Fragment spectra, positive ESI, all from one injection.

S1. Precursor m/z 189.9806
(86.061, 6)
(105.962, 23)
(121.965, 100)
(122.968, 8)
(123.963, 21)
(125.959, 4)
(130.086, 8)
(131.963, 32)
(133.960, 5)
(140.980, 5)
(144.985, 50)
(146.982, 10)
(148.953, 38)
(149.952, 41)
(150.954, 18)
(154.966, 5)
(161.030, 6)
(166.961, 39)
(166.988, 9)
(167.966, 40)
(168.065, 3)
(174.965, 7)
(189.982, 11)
Likely inorganic or metal-containing ion. Estimated probability 0.80. RT = 36 s

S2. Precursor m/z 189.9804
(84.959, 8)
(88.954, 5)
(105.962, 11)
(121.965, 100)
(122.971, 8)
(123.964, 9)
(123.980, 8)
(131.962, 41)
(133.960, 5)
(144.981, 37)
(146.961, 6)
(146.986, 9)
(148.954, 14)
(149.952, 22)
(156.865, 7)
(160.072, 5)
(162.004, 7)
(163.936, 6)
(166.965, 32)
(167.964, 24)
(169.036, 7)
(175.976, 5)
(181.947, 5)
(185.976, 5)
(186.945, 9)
Likely inorganic or metal-containing ion. Estimated probability 0.80. RT = 37 s

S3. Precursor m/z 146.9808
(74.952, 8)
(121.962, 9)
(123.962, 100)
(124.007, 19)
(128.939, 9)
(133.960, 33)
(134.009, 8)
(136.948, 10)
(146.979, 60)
Likely inorganic or metal-containing ion. This scan alone may not settle the call. Estimated probability 0.77. RT = 38 s

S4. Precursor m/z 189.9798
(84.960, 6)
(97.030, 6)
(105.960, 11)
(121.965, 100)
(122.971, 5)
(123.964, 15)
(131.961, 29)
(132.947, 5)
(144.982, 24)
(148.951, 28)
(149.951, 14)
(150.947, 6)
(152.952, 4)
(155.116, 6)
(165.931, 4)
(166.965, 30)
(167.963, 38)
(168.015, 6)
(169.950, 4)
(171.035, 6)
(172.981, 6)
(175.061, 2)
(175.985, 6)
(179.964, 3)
Likely inorganic or metal-containing ion. Estimated probability 0.80. RT = 39 s

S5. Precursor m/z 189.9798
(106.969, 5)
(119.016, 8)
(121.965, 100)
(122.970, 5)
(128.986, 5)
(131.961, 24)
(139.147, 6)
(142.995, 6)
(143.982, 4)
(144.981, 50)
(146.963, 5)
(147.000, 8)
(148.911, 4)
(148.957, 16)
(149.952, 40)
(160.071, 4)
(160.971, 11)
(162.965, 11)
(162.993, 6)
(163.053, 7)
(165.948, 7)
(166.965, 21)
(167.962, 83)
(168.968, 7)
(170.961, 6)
Likely inorganic or metal-containing ion. Estimated probability 0.80. RT = 42 s

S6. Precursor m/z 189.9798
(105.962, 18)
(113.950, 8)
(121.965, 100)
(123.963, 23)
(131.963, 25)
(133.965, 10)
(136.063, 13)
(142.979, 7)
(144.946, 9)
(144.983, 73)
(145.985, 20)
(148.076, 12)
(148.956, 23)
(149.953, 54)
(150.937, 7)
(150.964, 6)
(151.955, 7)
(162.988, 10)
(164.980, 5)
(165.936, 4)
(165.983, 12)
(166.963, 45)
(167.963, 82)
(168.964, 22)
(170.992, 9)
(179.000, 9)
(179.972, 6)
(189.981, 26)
Likely inorganic or metal-containing ion. Estimated probability 0.80. RT = 45 s

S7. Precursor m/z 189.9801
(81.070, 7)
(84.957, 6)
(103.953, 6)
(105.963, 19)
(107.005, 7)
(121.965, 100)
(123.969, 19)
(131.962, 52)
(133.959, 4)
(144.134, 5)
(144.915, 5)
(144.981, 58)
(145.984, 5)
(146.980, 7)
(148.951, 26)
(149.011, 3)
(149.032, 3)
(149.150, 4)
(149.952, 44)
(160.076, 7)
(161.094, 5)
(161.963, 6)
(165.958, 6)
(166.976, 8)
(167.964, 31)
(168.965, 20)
Likely inorganic or metal-containing ion. This scan alone may not settle the call. Estimated probability 0.78. RT = 46 s

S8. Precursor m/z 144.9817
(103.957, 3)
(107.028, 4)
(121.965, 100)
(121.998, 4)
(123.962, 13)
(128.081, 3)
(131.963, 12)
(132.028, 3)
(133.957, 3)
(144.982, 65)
Likely inorganic or metal-containing ion. Estimated probability 0.80. RT = 52 s

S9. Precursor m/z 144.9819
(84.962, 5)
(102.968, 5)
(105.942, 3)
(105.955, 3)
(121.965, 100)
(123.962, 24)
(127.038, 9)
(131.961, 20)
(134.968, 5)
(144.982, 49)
Likely inorganic or metal-containing ion. Estimated probability 0.80. RT = 53 s

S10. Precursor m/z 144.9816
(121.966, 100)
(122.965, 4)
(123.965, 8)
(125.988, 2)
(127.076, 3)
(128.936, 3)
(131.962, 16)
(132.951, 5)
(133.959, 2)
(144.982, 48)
Likely inorganic or metal-containing ion. Estimated probability 0.80. RT = 54 s

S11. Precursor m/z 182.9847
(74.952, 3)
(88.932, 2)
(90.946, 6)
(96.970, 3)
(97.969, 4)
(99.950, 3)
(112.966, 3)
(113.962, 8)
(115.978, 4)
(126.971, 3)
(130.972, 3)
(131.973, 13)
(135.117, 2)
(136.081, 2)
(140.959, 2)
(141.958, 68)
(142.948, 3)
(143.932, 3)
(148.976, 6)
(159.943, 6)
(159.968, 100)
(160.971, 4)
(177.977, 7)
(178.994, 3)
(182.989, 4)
Likely inorganic or metal-containing ion. Estimated probability 0.80. RT = 54 s

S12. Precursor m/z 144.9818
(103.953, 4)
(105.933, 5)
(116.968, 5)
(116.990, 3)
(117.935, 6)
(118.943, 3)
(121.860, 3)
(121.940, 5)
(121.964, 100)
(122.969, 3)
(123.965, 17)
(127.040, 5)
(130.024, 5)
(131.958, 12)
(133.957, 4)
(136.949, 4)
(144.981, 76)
Likely inorganic or metal-containing ion. Estimated probability 0.80. RT = 55 s

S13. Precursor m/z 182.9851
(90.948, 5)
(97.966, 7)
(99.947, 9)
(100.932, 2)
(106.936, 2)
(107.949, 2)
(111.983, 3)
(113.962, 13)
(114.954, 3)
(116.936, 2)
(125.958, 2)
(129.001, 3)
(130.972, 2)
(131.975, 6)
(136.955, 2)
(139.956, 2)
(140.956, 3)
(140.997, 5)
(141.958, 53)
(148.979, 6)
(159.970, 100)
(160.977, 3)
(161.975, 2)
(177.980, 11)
Likely inorganic or metal-containing ion. Estimated probability 0.80. RT = 55 s

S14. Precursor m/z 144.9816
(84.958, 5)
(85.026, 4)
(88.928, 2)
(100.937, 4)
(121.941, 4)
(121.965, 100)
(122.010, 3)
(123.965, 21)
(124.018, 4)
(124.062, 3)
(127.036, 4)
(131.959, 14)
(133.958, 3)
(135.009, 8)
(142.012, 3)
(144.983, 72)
Likely inorganic or metal-containing ion. Estimated probability 0.80. RT = 56 s

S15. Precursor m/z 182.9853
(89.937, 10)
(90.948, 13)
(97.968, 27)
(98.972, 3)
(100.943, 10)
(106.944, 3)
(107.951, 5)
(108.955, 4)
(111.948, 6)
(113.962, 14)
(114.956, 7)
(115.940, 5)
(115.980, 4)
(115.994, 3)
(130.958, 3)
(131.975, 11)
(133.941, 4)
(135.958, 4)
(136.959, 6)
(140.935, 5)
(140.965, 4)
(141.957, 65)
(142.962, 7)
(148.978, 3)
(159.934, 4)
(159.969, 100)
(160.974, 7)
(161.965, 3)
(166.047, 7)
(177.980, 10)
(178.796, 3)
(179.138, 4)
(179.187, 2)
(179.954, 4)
Likely inorganic or metal-containing ion. Estimated probability 0.80. RT = 57 s

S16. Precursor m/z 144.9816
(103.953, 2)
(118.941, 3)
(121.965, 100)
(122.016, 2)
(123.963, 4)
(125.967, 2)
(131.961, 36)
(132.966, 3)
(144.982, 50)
Likely inorganic or metal-containing ion. Estimated probability 0.80. RT = 58 s

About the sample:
Organism: Citrus sinensis
MS platform: maXis 4G
Strain: Valencia orange
Material: leaf
Extract: ethanol
Study: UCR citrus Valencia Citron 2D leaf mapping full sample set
